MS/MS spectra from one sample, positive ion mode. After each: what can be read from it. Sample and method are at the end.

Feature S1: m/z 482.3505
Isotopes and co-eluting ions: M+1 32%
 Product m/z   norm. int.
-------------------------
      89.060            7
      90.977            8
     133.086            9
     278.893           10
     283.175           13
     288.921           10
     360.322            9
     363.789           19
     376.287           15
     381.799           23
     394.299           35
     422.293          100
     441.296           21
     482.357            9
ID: Fragments with one fitting formula: 133.086 C6H13O3+, 89.060 C4H9O2+. No confident formula. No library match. Retention 378 s. CE 25.

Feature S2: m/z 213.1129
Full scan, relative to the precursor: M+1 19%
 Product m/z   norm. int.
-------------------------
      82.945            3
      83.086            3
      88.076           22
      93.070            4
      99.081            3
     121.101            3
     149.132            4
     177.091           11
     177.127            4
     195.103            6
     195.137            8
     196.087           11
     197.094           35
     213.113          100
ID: Ion C12H13N4+, likely [M+H]+ of C12H12N4; structure open. Retention 380 s. CE 25.

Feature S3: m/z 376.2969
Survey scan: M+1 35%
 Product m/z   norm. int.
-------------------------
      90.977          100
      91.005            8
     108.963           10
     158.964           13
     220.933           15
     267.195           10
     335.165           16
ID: The ion is C22H43KNO+. This ion alone may not settle the call. Much of the strong signal is not assigned to this ion. Retention 380 s. CE 25.

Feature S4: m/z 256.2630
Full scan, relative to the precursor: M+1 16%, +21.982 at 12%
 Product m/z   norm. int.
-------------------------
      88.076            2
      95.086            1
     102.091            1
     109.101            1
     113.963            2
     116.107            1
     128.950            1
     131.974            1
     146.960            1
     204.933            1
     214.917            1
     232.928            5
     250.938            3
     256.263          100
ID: Ion formula probably C16H34NO+. The call may need more than this one scan. Retention 380 s. CE 25.

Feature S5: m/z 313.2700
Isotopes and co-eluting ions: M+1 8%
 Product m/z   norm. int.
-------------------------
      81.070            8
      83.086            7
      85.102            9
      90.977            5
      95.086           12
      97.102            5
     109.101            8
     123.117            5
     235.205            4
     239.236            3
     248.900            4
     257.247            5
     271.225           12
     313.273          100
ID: Fragments with one fitting formula: 109.101 C8H13+, 97.102 C7H13+, 95.086 C7H11+, 85.102 C6H13+, 83.086 C6H11+, 81.070 C6H9+. No confident formula. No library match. Retention 380 s. CE 25.

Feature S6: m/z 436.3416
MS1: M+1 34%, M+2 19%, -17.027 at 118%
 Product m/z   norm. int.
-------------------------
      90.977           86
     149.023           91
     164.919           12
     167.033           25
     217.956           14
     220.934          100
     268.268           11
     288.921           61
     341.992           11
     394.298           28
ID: The ion is C26H46NO4+. This ion alone may not settle the call. Much of the strong signal is not assigned to this ion. Retention 381 s. CE 25.

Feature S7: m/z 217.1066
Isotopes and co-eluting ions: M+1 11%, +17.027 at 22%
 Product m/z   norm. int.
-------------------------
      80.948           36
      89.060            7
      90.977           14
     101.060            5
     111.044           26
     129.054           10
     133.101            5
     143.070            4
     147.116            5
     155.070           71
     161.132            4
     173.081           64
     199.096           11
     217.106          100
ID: Ion C10H17O5+, likely [M+H]+ of C10H16O5; structure open. (p = 0.79). Retention 381 s. CE 25.
Peaks:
  217.106: C10H17O5+ (precursor)
  199.096: C10H15O4+ (loss of H2O)
  173.081: C8H13O4+ (loss of C2H4O)
  155.070: C8H11O3+ (loss of C2H6O2)
  143.070: C7H11O3+ (loss of C3H6O2)
  129.054: C6H9O3+ (loss of C4H8O2)
  111.044: C6H7O2+
  101.060: C5H9O2+
  89.060: C4H9O2+
Possible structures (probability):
  0.29 Lactone G (AA-DEG), O=C1CCCCC(=O)OCCOCCO1 as [M+H]+
  0.05 bis(2-hydroxyethyl) hexanedioate, O=C(CCCCC(=O)OCCO)OCCO as [M+H-H2O]+
  0.66 other

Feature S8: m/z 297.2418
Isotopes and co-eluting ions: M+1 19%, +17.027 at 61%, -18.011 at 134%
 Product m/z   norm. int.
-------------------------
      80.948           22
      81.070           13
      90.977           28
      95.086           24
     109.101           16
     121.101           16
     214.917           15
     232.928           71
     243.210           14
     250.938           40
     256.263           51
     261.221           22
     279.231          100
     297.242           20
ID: The ion is C18H33O3+. Retention 382 s. CE 25.

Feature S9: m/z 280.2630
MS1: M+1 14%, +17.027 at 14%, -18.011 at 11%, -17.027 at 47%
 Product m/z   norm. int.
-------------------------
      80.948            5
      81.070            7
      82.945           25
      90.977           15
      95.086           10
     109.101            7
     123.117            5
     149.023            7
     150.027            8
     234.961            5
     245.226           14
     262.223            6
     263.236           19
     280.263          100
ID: The ion is C18H34NO+. This scan alone may not settle the call. (p = 0.95). Retention 382 s. CE 25.
Peaks:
  280.263: C18H34NO+ (precursor)
  263.236: C18H31O+ (loss of NH3)
  245.226: C18H29+ (loss of H2O + NH3)
  123.117: C9H15+
  109.101: C8H13+
  95.086: C7H11+
  81.070: C6H9+

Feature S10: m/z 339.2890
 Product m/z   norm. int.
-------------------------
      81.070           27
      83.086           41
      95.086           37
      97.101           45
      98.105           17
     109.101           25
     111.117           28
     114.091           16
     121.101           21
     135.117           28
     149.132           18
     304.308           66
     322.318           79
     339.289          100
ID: The ion is C21H39O3+. (p = 1.00) The spectrum may be mixed. Retention 383 s. CE 25.
Peaks:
  339.289: C21H39O3+ (precursor)
  149.132: C11H17+
  135.117: C10H15+
  121.101: C9H13+
  111.117: C8H15+
  109.101: C8H13+
  97.101: C7H13+
  95.086: C7H11+
  83.086: C6H11+
  81.070: C6H9+

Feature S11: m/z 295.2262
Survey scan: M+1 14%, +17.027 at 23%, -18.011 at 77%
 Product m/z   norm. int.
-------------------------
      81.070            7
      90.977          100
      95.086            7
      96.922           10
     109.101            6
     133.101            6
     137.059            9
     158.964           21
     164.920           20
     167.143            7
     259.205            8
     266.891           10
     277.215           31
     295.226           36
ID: Ion C18H31O3+, likely [M+H]+ of C18H30O3; structure open. Much of the strong signal is not assigned to this ion. Retention 383 s. CE 25.

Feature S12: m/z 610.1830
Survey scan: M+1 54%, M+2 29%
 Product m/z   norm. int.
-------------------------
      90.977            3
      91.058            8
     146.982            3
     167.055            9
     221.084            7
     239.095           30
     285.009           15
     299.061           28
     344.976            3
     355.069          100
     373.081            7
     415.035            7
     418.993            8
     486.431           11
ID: Reads as siloxane background ion. (p = 0.95). Retention 383 s. CE 25.

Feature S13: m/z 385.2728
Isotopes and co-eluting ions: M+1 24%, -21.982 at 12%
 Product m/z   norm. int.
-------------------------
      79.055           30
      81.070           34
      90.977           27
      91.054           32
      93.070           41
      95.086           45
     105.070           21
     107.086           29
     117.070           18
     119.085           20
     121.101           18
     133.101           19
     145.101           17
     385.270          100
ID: Formula candidates: C25H37O3+ (78% of fragment height). Under C25H37O3+: fragment formulas: 145.101 C11H13+, 133.101 C10H13+, 121.101 C9H13+, 119.085 C9H11+, 117.070 C9H9+, 107.086 C8H11+, 105.070 C8H9+, 95.086 C7H11+, 93.070 C7H9+, 91.054 C7H7+, 81.070 C6H9+, 79.055 C6H7+. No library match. Retention 384 s. CE 25.

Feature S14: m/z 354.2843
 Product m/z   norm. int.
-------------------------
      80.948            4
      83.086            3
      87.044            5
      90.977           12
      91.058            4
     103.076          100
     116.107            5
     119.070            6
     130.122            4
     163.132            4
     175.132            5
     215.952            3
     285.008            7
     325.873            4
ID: Ion formula probably C17H40NO6+. (p = 0.67). Retention 384 s. CE 25.
Peaks:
  163.132: C8H19O3+
  119.070: C5H11O3+
  103.076: C5H11O2+
  87.044: C4H7O2+
Possible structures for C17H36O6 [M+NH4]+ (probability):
  0.33 CCCCOCCOCCOCOCCOCCOCCCC
  0.67 other

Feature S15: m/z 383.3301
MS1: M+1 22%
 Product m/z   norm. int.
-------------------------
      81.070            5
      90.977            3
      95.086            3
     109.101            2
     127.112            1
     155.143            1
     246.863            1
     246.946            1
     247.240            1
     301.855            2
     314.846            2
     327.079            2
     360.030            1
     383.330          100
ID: Ion C27H43O+, likely [M+H]+ of C27H42O; structure open. (p = 0.74). Retention 385 s. CE 25.
Peaks:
  383.330: C27H43O+ (precursor)
  155.143: C10H19O+
  127.112: C8H15O+
  109.101: C8H13+
  95.086: C7H11+
  81.070: C6H9+
Possible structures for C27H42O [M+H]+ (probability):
  0.15 3,5-cholestadien-7-one, CC(C)CCCC(C)C1CCC2C3C(=O)C=C4C=CCCC4(C)C3CCC12C
  0.09 CC(C)CCCC(C)C1CCC2C3C(C=O)=C4C=CCCC4(C)C3CCC12C
  0.08 CC(C)CCCC(C)C1CCC2C3C=CC4=CC(O)C=CC4(C)C3CCC12C
  0.04 CC(C)CCCC(C)C1CCC2C3CC(=O)C4=CC=CCC4(C)C3CCC12C
  0.03 CC(C)CCCC(C)C1CCC2C3CC=C4C(=O)C=CCC4(C)C3CCC12C
  0.61 other

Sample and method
Organism: Homo sapiens
Mass spectrometer: ABI Sciex 6600 TripleTOF
Study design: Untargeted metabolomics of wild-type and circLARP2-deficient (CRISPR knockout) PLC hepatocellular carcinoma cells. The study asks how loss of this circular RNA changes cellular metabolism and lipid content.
Material: Cultured cells
Genotype: circLARP2 knockout
Strain: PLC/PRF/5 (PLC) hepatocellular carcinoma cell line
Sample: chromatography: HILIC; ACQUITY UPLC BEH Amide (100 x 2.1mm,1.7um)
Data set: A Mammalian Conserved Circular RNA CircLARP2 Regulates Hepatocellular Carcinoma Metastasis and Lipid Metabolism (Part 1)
